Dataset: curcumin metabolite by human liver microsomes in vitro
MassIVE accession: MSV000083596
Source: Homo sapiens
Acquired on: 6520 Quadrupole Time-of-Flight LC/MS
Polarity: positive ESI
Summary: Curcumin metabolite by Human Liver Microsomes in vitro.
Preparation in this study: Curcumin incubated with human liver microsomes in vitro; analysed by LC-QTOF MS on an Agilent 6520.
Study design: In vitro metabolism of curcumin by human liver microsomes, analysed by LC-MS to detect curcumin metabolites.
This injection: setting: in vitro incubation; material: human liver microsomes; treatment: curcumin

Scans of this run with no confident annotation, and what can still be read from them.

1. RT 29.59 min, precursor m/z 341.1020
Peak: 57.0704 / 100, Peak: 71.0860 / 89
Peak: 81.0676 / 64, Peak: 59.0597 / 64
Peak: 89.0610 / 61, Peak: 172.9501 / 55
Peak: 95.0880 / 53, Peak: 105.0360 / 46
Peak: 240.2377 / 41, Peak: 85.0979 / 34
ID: By mass alone: 71.0860 C5H11+, 59.0597 C2H7N2+, 57.0704 C4H9+.

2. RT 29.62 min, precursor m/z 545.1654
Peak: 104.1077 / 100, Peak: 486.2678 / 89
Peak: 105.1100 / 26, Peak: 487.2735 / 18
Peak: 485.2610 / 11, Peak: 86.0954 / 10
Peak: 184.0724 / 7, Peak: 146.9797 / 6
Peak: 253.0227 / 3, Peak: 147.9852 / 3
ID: By mass alone: 104.1077 C5H14NO+, 86.0954 C5H12N+. Often a marker: 104.1077 (choline); isomers are possible.

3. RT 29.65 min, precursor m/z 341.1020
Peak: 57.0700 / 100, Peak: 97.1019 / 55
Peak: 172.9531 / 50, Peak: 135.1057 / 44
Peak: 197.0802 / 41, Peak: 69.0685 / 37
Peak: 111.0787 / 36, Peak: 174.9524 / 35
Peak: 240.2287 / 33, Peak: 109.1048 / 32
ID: By mass alone: 97.1019 C7H13+, 57.0700 C4H9+.

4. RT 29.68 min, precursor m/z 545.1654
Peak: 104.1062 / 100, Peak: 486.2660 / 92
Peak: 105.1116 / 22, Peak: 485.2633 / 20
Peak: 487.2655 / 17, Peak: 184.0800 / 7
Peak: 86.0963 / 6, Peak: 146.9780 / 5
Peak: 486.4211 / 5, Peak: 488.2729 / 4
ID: By mass alone: 104.1062 C5H14NO+, 86.0963 C5H12N+. Often a marker: 104.1062 (choline); isomers are possible.

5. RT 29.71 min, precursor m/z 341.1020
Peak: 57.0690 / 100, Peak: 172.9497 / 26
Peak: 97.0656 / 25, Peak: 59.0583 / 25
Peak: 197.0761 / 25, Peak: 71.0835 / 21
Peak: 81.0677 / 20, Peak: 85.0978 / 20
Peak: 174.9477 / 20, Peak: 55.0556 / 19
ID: By mass alone: 57.0690 C4H9+.

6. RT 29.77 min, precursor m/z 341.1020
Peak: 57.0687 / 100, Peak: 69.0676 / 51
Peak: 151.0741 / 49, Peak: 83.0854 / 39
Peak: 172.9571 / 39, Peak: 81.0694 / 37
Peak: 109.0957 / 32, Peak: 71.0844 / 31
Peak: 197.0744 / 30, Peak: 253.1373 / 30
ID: By mass alone: 83.0854 C6H11+, 81.0694 C6H9+, 71.0844 C5H11+.

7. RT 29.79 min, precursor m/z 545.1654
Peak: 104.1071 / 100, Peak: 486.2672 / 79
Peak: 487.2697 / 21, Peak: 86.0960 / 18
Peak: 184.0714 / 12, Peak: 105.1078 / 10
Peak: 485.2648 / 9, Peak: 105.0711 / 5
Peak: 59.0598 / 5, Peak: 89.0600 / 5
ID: By mass alone: 104.1071 C5H14NO+, 86.0960 C5H12N+, 59.0598 C2H7N2+. Often a marker: 104.1071 (choline); isomers are possible.

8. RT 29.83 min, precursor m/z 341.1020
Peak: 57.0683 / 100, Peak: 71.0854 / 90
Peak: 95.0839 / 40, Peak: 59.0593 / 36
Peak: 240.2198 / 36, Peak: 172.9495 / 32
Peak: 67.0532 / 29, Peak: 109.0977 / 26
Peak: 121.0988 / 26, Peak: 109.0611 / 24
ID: By mass alone: 71.0854 C5H11+, 59.0593 C2H7N2+.

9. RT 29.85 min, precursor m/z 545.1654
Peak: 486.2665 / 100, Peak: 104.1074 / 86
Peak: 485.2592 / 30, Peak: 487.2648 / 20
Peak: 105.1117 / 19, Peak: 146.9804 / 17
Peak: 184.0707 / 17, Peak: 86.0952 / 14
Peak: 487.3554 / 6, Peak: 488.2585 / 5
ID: By mass alone: 104.1074 C5H14NO+, 86.0952 C5H12N+. Often a marker: 104.1074 (choline); isomers are possible.

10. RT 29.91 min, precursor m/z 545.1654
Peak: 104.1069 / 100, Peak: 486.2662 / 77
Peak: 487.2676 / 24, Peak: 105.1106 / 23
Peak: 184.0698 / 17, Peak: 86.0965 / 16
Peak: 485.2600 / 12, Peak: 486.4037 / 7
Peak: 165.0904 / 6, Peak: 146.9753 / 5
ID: By mass alone: 104.1069 C5H14NO+, 86.0965 C5H12N+. Often a marker: 104.1069 (choline), 86.0965 (leucine or isoleucine immonium); isomers are possible.

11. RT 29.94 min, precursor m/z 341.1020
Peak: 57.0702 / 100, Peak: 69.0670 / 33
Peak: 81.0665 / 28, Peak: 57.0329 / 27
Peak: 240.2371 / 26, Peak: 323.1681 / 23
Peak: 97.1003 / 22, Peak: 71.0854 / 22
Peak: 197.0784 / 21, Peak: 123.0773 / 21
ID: By mass alone: 97.1003 C7H13+, 71.0854 C5H11+, 57.0702 C4H9+, 57.0329 C3H5O+.

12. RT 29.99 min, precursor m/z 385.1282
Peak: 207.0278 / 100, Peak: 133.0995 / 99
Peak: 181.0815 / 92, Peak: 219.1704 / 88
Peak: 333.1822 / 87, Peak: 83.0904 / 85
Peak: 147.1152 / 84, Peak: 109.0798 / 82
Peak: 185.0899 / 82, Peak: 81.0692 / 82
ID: Fragments: 207.0278 C10H7O5+, 81.0692 C6H9+. Ion formula probably C21H21O7+. Much of the strong signal is not assigned to this ion.

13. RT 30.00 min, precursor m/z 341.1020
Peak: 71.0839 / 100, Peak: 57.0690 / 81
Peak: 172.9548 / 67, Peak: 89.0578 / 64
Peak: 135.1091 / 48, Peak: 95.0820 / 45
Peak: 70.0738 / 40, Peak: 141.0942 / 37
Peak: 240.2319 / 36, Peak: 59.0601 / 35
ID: By mass alone: 59.0601 C2H7N2+, 57.0690 C4H9+.
